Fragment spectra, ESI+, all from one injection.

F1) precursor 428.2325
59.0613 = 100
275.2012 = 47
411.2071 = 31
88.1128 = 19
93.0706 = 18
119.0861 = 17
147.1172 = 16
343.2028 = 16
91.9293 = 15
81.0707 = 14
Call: Precursor loses NH3 to 411.2071. Small ions: 147.1172 C11H15+, 119.0861 C9H11+, 93.0706 C7H9+, 88.1128 C5H14N+, 81.0707 C6H9+, 59.0613 C2H7N2+. Formula candidates: C19H34N5O4S+ 0.15. RT = 3.1 min

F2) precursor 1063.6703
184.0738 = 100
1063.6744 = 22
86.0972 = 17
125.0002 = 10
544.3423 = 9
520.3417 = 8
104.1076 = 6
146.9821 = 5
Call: Small ions: 104.1076 C5H14NO+, 86.0972 C5H12N+. RT = 3.1 min

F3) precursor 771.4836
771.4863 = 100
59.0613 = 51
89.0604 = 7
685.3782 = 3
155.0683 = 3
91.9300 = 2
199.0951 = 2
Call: Ion formula probably C39H72NaO13+. This ion alone may not settle the call. RT = 3.1 min

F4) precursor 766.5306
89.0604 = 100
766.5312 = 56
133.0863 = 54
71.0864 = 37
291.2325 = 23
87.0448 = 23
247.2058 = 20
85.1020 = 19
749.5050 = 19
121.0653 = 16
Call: [M+NH4]+ of C39H72O13; a weak lead is CCCCCCCCCc1ccc(OCCOCCOCCOCCOCCOCCOCCOCCOCCOCCOCCOCCO)cc1 or something close to it. Confidence 0.52. RT = 3.1 min.
Chance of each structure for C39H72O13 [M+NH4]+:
CCCCCCCCCc1ccc(OCCOCCOCCOCCOCCOCCOCCOCCOCCOCCOCCOCCO)cc1 (0.33)
CCCCCCC(C)(C)c1ccc(OCCOCCOCCOCCOCCOCCOCCOCCOCCOCCOCCOCCO)cc1 (0.04)
something else (0.63)
Peak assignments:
766.5312: C39H76NO13+ precursor
749.5050: C39H73O13+
291.2325: C19H31O2+
247.2058: C17H27O+
133.0863: C6H13O3+
121.0653: C8H9O+
89.0604: C4H9O2+
87.0448: C4H7O2+
85.1020: C6H13+
71.0864: C5H11+

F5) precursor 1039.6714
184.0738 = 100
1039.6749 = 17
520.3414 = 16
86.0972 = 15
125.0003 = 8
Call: Ion formula probably C52H101N2O14P2+. Confidence 0.78. RT = 3.1 min.
Peak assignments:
1039.6749: C52H101N2O14P2+ precursor
125.0003: C2H6O4P+
86.0972: C5H12N+

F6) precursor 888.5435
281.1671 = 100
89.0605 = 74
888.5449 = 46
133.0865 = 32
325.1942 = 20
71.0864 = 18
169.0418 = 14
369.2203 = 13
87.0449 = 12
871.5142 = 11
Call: Small ions: 89.0605 C4H9O2+, 87.0449 C4H7O2+, 71.0864 C5H11+. RT = 3.1 min

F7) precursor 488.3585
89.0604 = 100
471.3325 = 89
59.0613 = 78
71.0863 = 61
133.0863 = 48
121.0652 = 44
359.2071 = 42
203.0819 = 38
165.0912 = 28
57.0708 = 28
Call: [M+NH4]+ of C26H46O7, probably CC(C)(C)CC(C)(C)c1ccc(OCCOCCOCCOCCOCCOCCO)cc1. Likely class: Benzene and substituted derivatives. Confidence 0.76. RT = 3.1 min.
Chance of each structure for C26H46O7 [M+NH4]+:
CC(C)(C)CC(C)(C)c1ccc(OCCOCCOCCOCCOCCOCCO)cc1 (0.76)
something else (0.24)
Peak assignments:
471.3325: C26H47O7+
359.2071: C18H31O7+ (*c1ccc(OCCOCCOCCOCCOCCOCCO)cc1)
165.0912: C10H13O2+
121.0652: C8H9O+
71.0863: C5H11+ (*CC(C)(C)C)
57.0708: C4H9+ (*C(C)(C)C)

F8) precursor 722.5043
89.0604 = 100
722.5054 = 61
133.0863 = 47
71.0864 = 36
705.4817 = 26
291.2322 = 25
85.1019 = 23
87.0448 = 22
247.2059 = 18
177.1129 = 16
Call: [M+NH4]+ of C37H68O12; a weak lead is CCCCCCCCCc1ccc(OCCOCCOCCOCCOCCOCCOCCOCCOCCOCCOCCO)cc1 or something close to it. Confidence 0.52. RT = 3.1 min.
Chance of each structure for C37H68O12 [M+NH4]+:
CCCCCCCCCc1ccc(OCCOCCOCCOCCOCCOCCOCCOCCOCCOCCOCCO)cc1 (0.37)
CCCCCCC(C)(C)c1ccc(OCCOCCOCCOCCOCCOCCOCCOCCOCCOCCOCCO)cc1 (0.11)
CCC(C)CCC(CC)c1ccc(OCCOCCOCCOCCOCCOCCOCCOCCOCCOCCOCCO)cc1 (0.06)
something else (0.46)
Peak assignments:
722.5054: C37H72NO12+ precursor
705.4817: C37H69O12+
291.2322: C19H31O2+
247.2059: C17H27O+
177.1129: C8H17O4+
133.0863: C6H13O3+
89.0604: C4H9O2+
87.0448: C4H7O2+
85.1019: C6H13+
71.0864: C5H11+

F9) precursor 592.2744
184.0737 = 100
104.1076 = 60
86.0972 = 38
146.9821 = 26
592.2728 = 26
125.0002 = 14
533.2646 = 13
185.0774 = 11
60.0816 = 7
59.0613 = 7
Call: Small ions: 104.1076 C5H14NO+, 86.0972 C5H12N+, 60.0816 C3H10N+, 59.0613 C2H7N2+. RT = 3.1 min

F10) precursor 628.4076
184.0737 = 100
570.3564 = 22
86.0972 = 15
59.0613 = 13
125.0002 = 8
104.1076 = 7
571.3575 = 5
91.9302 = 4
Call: Small ions: 104.1076 C5H14NO+, 86.0972 C5H12N+, 59.0613 C2H7N2+. RT = 3.1 min

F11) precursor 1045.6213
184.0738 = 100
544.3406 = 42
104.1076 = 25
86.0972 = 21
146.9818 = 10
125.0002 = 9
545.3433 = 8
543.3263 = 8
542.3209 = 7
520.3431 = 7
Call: Small ions: 104.1076 C5H14NO+, 86.0972 C5H12N+. RT = 3.1 min

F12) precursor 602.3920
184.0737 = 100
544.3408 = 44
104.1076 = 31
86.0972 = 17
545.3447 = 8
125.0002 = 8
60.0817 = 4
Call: Small ions: 104.1076 C5H14NO+, 86.0972 C5H12N+. RT = 3.1 min

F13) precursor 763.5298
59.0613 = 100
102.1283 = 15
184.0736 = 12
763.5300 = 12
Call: Small ions: 102.1283 C6H16N+, 59.0613 C2H7N2+. RT = 3.1 min

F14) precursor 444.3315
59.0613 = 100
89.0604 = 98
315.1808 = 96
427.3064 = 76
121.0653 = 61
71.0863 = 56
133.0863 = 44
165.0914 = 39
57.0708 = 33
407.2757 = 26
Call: Ion formula C24H46NO6+; adduct and structure open. Confidence 1.00. RT = 3.1 min.
Peak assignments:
427.3064: C24H43O6+
315.1808: C16H27O6+
165.0914: C10H13O2+
121.0653: C8H9O+
71.0863: C5H11+
57.0708: C4H9+

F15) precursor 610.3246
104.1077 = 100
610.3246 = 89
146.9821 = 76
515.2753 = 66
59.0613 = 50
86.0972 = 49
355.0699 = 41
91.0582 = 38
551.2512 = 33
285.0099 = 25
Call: Precursor loses C3H9N to 551.2512. Small ions: 104.1077 C5H14NO+, 86.0972 C5H12N+, 59.0613 C2H7N2+. RT = 3.1 min

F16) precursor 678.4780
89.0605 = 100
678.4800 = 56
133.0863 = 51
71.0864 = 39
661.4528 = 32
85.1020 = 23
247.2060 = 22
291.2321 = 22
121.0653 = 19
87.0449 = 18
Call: [M+NH4]+ of C35H64O11; a weak lead is CC(C)CCCCCCc1ccc(OCCOCCOCCOCCOCCOCCOCCOCCOCCOCCO)cc1 or something close to it. Likely class: Phenol ethers. Confidence 0.52. RT = 3.2 min.
Chance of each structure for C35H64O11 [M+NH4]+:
CCCCCCCCCc1ccc(OCCOCCOCCOCCOCCOCCOCCOCCOCCOCCO)cc1 (0.29)
CCCCCCC(C)(C)c1ccc(OCCOCCOCCOCCOCCOCCOCCOCCOCCOCCO)cc1 (0.14)
CC(C)C(C)CC(C)(C)c1ccc(OCCOCCOCCOCCOCCOCCOCCOCCOCCOCCO)cc1 (0.06)
CC(C)CCCCCCc1ccc(OCCOCCOCCOCCOCCOCCOCCOCCOCCOCCO)cc1 (0.03)
something else (0.48)
Peak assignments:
678.4800: C35H68NO11+ precursor
661.4528: C35H65O11+
291.2321: C19H31O2+
247.2060: C17H27O+
133.0863: C6H13O3+
121.0653: C8H9O+
89.0605: C4H9O2+
87.0449: C4H7O2+
85.1020: C6H13+
71.0864: C5H11+

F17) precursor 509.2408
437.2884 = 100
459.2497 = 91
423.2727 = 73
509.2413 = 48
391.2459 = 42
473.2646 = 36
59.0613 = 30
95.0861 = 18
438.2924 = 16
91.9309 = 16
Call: Precursor loses HCl to 473.2646. Small ions: 95.0861 C7H11+, 59.0613 C2H7N2+. RT = 3.2 min

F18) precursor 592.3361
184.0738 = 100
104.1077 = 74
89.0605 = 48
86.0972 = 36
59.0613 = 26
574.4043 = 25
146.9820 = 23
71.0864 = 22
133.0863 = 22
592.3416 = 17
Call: Ion formula probably C30H52NNaO7P+. Confidence 0.69. RT = 3.2 min.
Peak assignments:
592.3416: C30H52NNaO7P+ precursor
146.9820: C2H5NaO4P+
104.1077: C5H14NO+
86.0972: C5H12N+
71.0864: C5H11+

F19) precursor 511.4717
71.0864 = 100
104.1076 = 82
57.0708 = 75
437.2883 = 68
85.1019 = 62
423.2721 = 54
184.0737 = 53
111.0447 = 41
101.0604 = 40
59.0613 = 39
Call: Small ions: 104.1076 C5H14NO+, 85.1019 C6H13+, 71.0864 C5H11+, 59.0613 C2H7N2+, 57.0708 C4H9+. RT = 3.2 min

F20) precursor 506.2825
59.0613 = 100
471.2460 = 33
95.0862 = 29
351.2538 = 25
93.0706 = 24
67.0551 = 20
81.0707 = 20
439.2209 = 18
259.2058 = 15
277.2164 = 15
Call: Precursor loses H2O + NH3 to 471.2460. Small ions: 95.0862 C7H11+, 93.0706 C7H9+, 81.0707 C6H9+, 67.0551 C5H7+, 59.0613 C2H7N2+. RT = 3.2 min

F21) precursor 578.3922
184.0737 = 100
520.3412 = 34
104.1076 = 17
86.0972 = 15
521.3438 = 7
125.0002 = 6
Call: Small ions: 104.1076 C5H14NO+, 86.0972 C5H12N+. RT = 3.2 min

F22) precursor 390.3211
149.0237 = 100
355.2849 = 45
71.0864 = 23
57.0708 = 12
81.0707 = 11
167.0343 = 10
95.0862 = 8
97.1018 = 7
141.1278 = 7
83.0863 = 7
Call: Likely formula C21H40O5 ([M+NH4]+, ion C21H44NO5+). RT = 3.2 min

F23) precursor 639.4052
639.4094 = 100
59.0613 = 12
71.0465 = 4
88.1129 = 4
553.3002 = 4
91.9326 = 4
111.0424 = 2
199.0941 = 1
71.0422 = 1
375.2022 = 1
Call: Ion formula probably C33H60NaO10+. This ion alone may not settle the call. RT = 3.2 min

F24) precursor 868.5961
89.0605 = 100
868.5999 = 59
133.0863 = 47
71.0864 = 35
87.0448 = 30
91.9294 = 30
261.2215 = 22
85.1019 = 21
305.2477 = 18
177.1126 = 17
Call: Small ions: 89.0605 C4H9O2+, 87.0448 C4H7O2+, 85.1019 C6H13+, 71.0864 C5H11+. RT = 3.2 min

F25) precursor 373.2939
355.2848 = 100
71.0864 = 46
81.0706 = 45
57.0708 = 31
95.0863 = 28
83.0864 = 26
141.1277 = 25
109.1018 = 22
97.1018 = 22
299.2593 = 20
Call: Probably MG 18:1;O, C21H40O5, as [M+H]+. Confidence 0.90. RT = 3.2 min.
Peak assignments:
355.2848: C21H39O4+
299.2593: C18H35O3+
141.1277: C9H17O+
109.1018: C8H13+
97.1018: C7H13+
95.0863: C7H11+
83.0864: C6H11+
81.0706: C6H9+
71.0864: C5H11+
57.0708: C4H9+

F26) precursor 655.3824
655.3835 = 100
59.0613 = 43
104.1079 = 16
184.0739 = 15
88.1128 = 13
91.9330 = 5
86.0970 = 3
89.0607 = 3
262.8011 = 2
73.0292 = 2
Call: Small ions: 104.1079 C5H14NO+, 89.0607 C4H9O2+, 88.1128 C5H14N+, 86.0970 C5H12N+, 73.0292 C3H5O2+, 59.0613 C2H7N2+. RT = 3.2 min

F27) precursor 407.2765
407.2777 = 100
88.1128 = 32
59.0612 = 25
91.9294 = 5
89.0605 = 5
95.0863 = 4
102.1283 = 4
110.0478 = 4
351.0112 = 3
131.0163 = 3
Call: Small ions: 102.1283 C6H16N+, 95.0863 C7H11+, 89.0605 C4H9O2+, 88.1128 C5H14N+, 59.0612 C2H7N2+. Formula candidates: C19H39N2O7+ 0.08. RT = 3.2 min

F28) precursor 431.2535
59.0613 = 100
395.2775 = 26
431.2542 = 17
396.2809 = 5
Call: Precursor loses HCl to 395.2775. Small ions: 59.0613 C2H7N2+. RT = 3.3 min

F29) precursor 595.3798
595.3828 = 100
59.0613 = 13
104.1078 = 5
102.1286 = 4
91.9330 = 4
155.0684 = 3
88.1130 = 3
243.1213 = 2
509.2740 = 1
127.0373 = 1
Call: Ion formula probably C31H56NaO9+. This ion alone may not settle the call. RT = 3.3 min

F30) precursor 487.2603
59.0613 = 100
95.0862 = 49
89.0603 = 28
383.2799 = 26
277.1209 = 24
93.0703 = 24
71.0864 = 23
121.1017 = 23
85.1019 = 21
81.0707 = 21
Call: Small ions: 121.1017 C9H13+, 95.0862 C7H11+, 93.0703 C7H9+, 89.0603 C4H9O2+, 85.1019 C6H13+, 81.0707 C6H9+, 71.0864 C5H11+, 59.0613 C2H7N2+. RT = 3.3 min

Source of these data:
Sample origin: Homo sapiens
Instrument: Q-Exactive
Preparation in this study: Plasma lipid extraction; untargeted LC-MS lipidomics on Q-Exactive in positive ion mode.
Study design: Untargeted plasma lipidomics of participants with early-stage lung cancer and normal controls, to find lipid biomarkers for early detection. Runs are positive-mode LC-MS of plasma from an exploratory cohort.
Material: plasma
Method: positive mode LC-MS, Q-Exactive
Clinical group: early-stage lung cancer
Project: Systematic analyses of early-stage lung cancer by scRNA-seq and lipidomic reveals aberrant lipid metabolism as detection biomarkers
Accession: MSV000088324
